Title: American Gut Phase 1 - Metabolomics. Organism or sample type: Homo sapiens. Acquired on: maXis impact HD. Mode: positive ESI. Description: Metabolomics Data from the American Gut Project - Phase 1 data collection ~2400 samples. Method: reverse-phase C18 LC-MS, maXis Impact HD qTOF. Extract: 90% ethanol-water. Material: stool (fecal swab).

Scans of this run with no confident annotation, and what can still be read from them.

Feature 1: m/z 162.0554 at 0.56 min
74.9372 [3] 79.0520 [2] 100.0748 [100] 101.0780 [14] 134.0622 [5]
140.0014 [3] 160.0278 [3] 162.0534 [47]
Tentative composition C9H8NO2+. This scan alone may not settle the call. Some main peaks are unassigned, so the spectrum may be mixed.

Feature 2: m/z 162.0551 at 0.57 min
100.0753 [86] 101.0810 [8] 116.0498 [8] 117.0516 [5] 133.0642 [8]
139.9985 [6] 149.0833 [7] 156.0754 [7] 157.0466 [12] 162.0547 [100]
Ion formula C9H8NO2+; adduct and structure open. This scan alone may not settle the call.

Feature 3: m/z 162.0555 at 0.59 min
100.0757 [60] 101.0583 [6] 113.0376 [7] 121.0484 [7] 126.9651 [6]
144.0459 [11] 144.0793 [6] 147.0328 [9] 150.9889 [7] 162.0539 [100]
Ion formula C9H8NO2+; adduct and structure open. This scan alone may not settle the call.
